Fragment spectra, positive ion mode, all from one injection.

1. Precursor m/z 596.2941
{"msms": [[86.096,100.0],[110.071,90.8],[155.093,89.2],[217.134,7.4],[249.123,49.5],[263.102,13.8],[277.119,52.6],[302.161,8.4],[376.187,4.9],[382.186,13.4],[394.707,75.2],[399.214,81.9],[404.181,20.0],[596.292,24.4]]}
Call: Small ions: 155.093 C6H11N4O+, 110.071 C5H8N3+, 86.096 C5H12N+. Observed at 8.0 min.

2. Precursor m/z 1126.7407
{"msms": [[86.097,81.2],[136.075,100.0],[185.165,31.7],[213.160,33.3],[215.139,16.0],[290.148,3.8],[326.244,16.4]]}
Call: Small ions: 136.075 C8H10NO+, 86.097 C5H12N+. Observed at 8.2 min.

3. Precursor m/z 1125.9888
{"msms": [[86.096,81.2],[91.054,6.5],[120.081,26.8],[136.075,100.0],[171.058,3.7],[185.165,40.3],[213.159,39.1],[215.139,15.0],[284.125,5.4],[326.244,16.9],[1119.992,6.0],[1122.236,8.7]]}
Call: Small ions: 136.075 C8H10NO+, 120.081 C8H10N+, 91.054 C7H7+, 86.096 C5H12N+. Observed at 8.2 min.

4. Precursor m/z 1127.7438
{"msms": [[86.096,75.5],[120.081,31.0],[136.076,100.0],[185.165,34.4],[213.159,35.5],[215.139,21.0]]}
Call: Small ions: 136.076 C8H10NO+, 120.081 C8H10N+, 86.096 C5H12N+. Observed at 8.3 min.

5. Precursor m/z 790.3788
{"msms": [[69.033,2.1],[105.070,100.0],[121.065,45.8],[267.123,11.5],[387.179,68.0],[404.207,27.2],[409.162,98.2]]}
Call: Small ions: 121.065 C8H9O+, 105.070 C8H9+. Observed at 10.1 min.

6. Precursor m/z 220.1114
{"msms": [[92.049,31.1,"C6H6N+"],[115.054,27.4,"C9H7+"],[128.062,33.3,"C10H8+•"],[143.073,41.6,"C10H9N+•"],[202.079,2.1],[204.082,5.0],[220.112,100.0,"C16H14N+ precursor"]]}
Call: [M+H]+ of C16H13N, probably N-phenyl-2H-naphthalen-1-imine, C1=Cc2ccccc2C(=Nc2ccccc2)C1. Class: Naphthalenes. Observed at 12.8 min.
Chance of each structure for C16H13N [M+H]+: N-phenyl-2H-naphthalen-1-imine, C1=Cc2ccccc2C(=Nc2ccccc2)C1: 72%; N-phenyl-1H-naphthalen-2-imine, C1=Cc2ccccc2CC1=Nc1ccccc1: 6%; other: 22%

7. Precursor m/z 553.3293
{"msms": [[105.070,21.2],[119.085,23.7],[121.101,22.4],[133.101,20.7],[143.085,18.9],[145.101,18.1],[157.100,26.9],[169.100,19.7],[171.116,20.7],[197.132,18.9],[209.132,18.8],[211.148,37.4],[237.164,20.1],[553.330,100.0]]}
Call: Small ions: 171.116 C13H15+, 145.101 C11H13+, 143.085 C11H11+, 133.101 C10H13+, 121.101 C9H13+, 119.085 C9H11+, 105.070 C8H9+. Observed at 15.4 min.

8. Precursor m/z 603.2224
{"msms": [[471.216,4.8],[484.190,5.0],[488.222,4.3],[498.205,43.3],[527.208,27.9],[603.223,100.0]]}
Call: Candidate ion formulas, none certain: C35H31N4O6+ (score 0.18, explains 100%). Observed at 16.1 min.

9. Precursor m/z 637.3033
{"msms": [[83.049,8.1,"C5H7O+"],[133.101,3.1],[147.116,26.5,"C11H15+"],[163.015,5.4,"C5H8O4P+"],[184.074,5.2],[239.046,14.9,"C11H12O4P+"],[260.992,3.9],[295.109,5.4,"C15H20O4P+"],[337.023,97.9,"C11H15O8P2+"],[393.086,70.5,"C15H23O8P2+"],[469.117,11.0,"C21H27O8P2+"],[525.180,25.2,"C25H35O8P2+"],[581.242,32.2,"C29H43O8P2+ (C4H8 lost)"],[637.303,100.0,"C33H51O8P2+ precursor"]]}
Call: [M+H]+ of C33H50O8P2; best candidate, uncertain: CC(C)(C)c1ccc(OP2(=O)OCC3(CO2)COP(=O)(Oc2ccc(C(C)(C)C)cc2C(C)(C)C)OC3)c(C(C)(C)C)c1. Observed at 16.4 min.
Chance of each structure for C33H50O8P2 [M+H]+: CC(C)(C)c1ccc(OP2(=O)OCC3(CO2)COP(=O)(Oc2ccc(C(C)(C)C)cc2C(C)(C)C)OC3)c(C(C)(C)C)c1: 63%; other: 37%

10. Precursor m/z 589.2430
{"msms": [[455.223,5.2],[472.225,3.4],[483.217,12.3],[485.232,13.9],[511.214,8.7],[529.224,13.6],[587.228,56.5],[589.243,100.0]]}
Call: Ion formula probably C35H33N4O5+. Observed at 16.8 min.

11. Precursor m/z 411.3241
{"msms": [[69.070,4.3,"C5H9+"],[81.070,4.0],[95.085,3.1],[107.085,3.1],[145.101,7.0,"C11H13+"],[147.080,3.8],[158.072,3.8],[173.095,100.0,"C12H13O+"],[175.111,17.6,"C12H15O+"],[187.111,4.5,"C13H15O+"],[191.106,71.1,"C12H15O2+"],[215.142,3.9],[393.314,13.5,"C28H41O+ (H2O lost)"],[411.325,54.6,"C28H43O2+ precursor"]]}
Call: Composition C28H43O2+; not identified further. Class: Steroids and steroid derivatives. Observed at 16.8 min.
Chance of each structure: Ergosterol peroxide, CC(C)C(C)C=CC(C)C1CCC2C1(C)CCC1C23C=CC2(CC(O)CCC12C)OO3 as [M+H-H2O]+: 26%; C=C(CCC(C)C1CCC2C3=C(CCC21C)C1(C)CCC(O)CC1=CC3=O)C(C)C as [M+H]+ (in silico): 12%; other: 62%

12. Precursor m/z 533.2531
{"msms": [[262.252,2.7],[471.255,3.1,"C32H31N4+ (CH2O3 lost)"],[500.220,11.6,"C32H28N4O2+•"],[515.244,58.3,"C33H31N4O2+ (H2O lost)"],[533.253,100.0,"C33H33N4O3+ precursor"]]}
Call: Likely formula C33H32N4O3 ([M+H]+, ion C33H33N4O3+). Class: Tetrapyrroles and derivatives. Observed at 16.9 min.

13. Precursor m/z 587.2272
{"msms": [[119.085,8.1,"C9H11+"],[121.101,12.1,"C9H13+"],[133.101,5.2,"C10H13+"],[135.117,9.2,"C10H15+"],[145.100,6.6,"C11H13+"],[147.080,7.2,"C10H11O+"],[455.223,10.1,"C31H27N4+"],[483.217,23.4],[500.220,5.3,"C32H28N4O2+•"],[511.213,19.4,"C33H27N4O2+ (C2H4O3 lost)"],[527.208,10.5,"C33H27N4O3+ (C2H4O2 lost)"],[543.239,7.7,"C34H31N4O3+ (CO2 lost)"],[567.419,9.0],[587.228,100.0,"C35H31N4O5+ precursor"]]}
Call: Ion formula probably C35H31N4O5+. A better scan would help confirm this. Observed at 17.0 min.
Chance of each structure for C35H30N4O5 [M+H]+: C=CC1=C(C)c2cc3[nH]c(c(C=CC(=O)O)c3C)c3c4nc(cc5[nH]c(cc1n2)c(C)c5C=C)C(C)=C4C(=O)C3C(=O)OC: 27%; other: 73%

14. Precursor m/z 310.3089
{"msms": [[69.070,8.9,"C5H9+"],[83.085,19.3,"C6H11+"],[95.086,13.1,"C7H11+"],[97.101,16.0,"C7H13+"],[109.101,7.2,"C8H13+"],[111.116,6.2,"C8H15+"],[121.101,6.1,"C9H13+"],[125.096,3.9,"C8H13O+"],[135.116,6.1,"C10H15+"],[149.132,3.7,"C11H17+"],[170.154,3.1,"C10H20NO+"],[275.273,11.4,"C20H35+ (H2O + NH3 lost)"],[293.283,18.1,"C20H37O+ (NH3 lost)"],[310.310,100.0,"C20H40NO+ precursor"]]}
Call: A weak lead: FA 20:1 amide, C20H39NO, [M+H]+. Observed at 17.4 min.

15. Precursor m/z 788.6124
{"msms": [[86.096,4.4,"C5H12N+"],[184.073,100.0,"C5H15NO4P+"],[344.352,18.3,"C21H46NO2+"],[788.614,16.8,"C44H87NO8P+ precursor"]]}
Call: Likely formula C44H86NO8P ([M+H]+, ion C44H87NO8P+). Class: Glycerophospholipids. Observed at 18.0 min.

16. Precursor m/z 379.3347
{"msms": [[95.085,18.2,"C7H11+"],[123.117,5.2,"C9H15+"],[157.101,70.8,"C12H13+"],[159.116,29.5,"C12H15+"],[197.132,10.0,"C15H17+"],[379.335,100.0,"C28H43+ precursor"]]}
Call: Ion formula probably C28H43+. Observed at 18.3 min.
Chance of each structure: Cc1c2c(cc3c1CCC1(C)C3CCC1C(C)CCC(C)C(C)C)CC(O)CC2 as [M+H-H2O]+: 7%; Cc1c2c(cc3c1CCC1(C)C3CCC1C(C)CCC(C)C(C)C)CCC=C2 as [M+H]+: 6%; other: 87%

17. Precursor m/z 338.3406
{"msms": [[69.070,6.6,"C5H9+"],[81.070,6.2,"C6H9+"],[83.085,13.0,"C6H11+"],[93.070,5.1,"C7H9+"],[95.085,8.1,"C7H11+"],[97.101,12.0,"C7H13+"],[100.076,6.0,"C5H10NO+"],[109.101,4.7,"C8H13+"],[114.091,5.4,"C6H12NO+"],[121.101,5.0,"C9H13+"],[135.117,4.5,"C10H15+"],[303.304,8.0,"C22H39+ (H2O + NH3 lost)"],[321.314,20.8,"C22H41O+ (NH3 lost)"],[338.341,100.0,"C22H44NO+ precursor"]]}
Call: Likely formula C22H43NO ([M+H]+, ion C22H44NO+). Class: Fatty Acyls. Observed at 18.9 min.

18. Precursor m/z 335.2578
{"msms": [[69.070,28.0,"C5H9+"],[81.070,26.3,"C6H9+"],[83.085,51.8,"C6H11+"],[95.086,41.3,"C7H11+"],[97.101,57.6,"C7H13+"],[100.075,22.7],[109.101,23.7,"C8H13+"],[111.117,23.1,"C8H15+"],[121.101,24.8,"C9H13+"],[135.117,22.2,"C10H15+"],[149.132,13.5,"C11H17+"],[184.169,12.5],[254.247,13.2],[321.314,100.0]]}
Call: Composition C21H35O3+; not identified further. A better scan would help confirm this. Observed at 19.0 min.
Chance of each structure for C21H34O3 [M+H]+: 3-[(Z)-hexadec-7-enyl]-4-methylfuran-2,5-dione, CCCCCCCCC=CCCCCCCC1=C(C)C(=O)OC1=O: 6%; CCCC(C)CC(C)CC(C)C=C(C)c1oc(=O)c(C)c(O)c1C: 5%; other: 89%

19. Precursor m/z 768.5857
{"msms": [[104.107,16.9,"C5H14NO+"],[132.102,4.7,"C6H14NO2+"],[184.073,100.0],[768.586,16.4,"C42H84NNaO7P+ precursor"]]}
Call: Ion formula probably C42H84NNaO7P+. Observed at 19.7 min.

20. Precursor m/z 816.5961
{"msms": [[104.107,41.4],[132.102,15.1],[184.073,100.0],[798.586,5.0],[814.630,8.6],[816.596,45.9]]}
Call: Small ions: 132.102 C6H14NO2+, 104.107 C5H14NO+. Observed at 20.0 min.

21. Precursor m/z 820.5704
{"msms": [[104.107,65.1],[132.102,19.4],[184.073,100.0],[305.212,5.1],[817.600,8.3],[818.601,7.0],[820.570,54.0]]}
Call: Small ions: 132.102 C6H14NO2+, 104.107 C5H14NO+. Observed at 20.1 min.

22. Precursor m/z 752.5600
{"msms": [[81.070,57.8,"C6H9+"],[95.086,50.8,"C7H11+"],[109.101,22.1,"C8H13+"],[184.073,38.8,"C5H15NO4P+"],[257.226,35.3,"C19H29+"],[274.253,21.8,"C19H32N+"],[280.264,43.1,"C18H34NO+"],[294.315,24.9,"C20H40N+"],[361.273,100.0,"C23H37O3+"],[392.292,54.2,"C20H43NO4P+"],[572.503,71.7,"C37H66NO3+"],[611.537,21.8],[734.554,34.0],[752.557,93.6,"C43H79NO7P+ precursor"]]}
Call: Ion formula probably C43H79NO7P+. Class: Glycerophospholipids. Observed at 20.1 min.

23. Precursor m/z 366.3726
{"msms": [[69.070,3.8,"C5H9+"],[83.086,13.1,"C6H11+"],[95.086,9.7,"C7H11+"],[97.101,10.8,"C7H13+"],[109.102,5.3,"C8H13+"],[114.091,6.3,"C6H12NO+"],[135.117,4.8,"C10H15+"],[149.132,3.3,"C11H17+"],[170.154,2.9,"C10H20NO+"],[254.247,2.4,"C16H32NO+"],[349.346,22.9,"C24H45O+ (NH3 lost)"],[366.373,100.0,"C24H48NO+ precursor"]]}
Call: Likely formula C24H47NO ([M+H]+, ion C24H48NO+). Observed at 20.1 min.

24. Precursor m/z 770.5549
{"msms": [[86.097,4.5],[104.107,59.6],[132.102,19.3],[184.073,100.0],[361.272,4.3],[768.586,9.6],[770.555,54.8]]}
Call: Small ions: 132.102 C6H14NO2+, 104.107 C5H14NO+. Observed at 20.2 min.

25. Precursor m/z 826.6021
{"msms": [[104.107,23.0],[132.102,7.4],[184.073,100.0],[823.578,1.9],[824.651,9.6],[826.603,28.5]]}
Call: Small ions: 132.102 C6H14NO2+, 104.107 C5H14NO+. Observed at 20.2 min.

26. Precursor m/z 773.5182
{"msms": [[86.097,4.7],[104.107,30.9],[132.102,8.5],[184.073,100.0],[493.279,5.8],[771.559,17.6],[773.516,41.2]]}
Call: Small ions: 132.102 C6H14NO2+, 104.107 C5H14NO+. Observed at 20.2 min.

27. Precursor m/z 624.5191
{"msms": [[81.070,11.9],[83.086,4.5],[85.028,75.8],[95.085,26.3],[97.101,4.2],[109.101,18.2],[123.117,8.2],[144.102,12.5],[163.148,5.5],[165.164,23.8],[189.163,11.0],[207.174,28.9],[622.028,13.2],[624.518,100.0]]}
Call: Candidate ion formulas, none certain: C37H70NO6+ (score 0.59, explains 89%). Under C37H70NO6+: fragment formulas: 207.174 C14H23O+, 189.163 C14H21+, 165.164 C12H21+, 163.148 C12H19+, 123.117 C9H15+, 109.101 C8H13+, 97.101 C7H13+, 95.085 C7H11+, 85.028 C4H5O2+, 83.086 C6H11+, 81.070 C6H9+. Observed at 20.4 min.

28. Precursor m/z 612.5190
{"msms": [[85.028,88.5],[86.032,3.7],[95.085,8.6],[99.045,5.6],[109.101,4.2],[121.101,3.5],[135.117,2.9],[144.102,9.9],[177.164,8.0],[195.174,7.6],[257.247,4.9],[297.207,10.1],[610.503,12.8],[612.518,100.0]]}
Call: Candidate ion formulas, none certain: C36H70NO6+ (score 0.69, explains 83%). Under C36H70NO6+: main product ions: 297.207 C17H29O4+, 257.247 C16H33O2+, 195.174 C13H23O+, 177.164 C13H21+, 109.101 C8H13+, 99.045 C5H7O2+, 95.085 C7H11+, 85.028 C4H5O2+. Observed at 20.5 min.

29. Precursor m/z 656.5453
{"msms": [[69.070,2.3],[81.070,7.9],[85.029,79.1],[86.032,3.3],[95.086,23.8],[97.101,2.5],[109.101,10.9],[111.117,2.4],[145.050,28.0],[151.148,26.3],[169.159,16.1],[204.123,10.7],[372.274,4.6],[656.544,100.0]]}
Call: Small ions: 169.159 C11H21O+, 151.148 C11H19+, 145.050 C6H9O4+, 109.101 C8H13+, 95.086 C7H11+, 85.029 C4H5O2+, 81.070 C6H9+. Observed at 20.5 min.

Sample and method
Organism: Orbicella faveolata
Acquired on: impact II
Preparation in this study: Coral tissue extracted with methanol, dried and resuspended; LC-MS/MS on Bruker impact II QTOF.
This injection: time: Summer; material: coral tissue extract
Data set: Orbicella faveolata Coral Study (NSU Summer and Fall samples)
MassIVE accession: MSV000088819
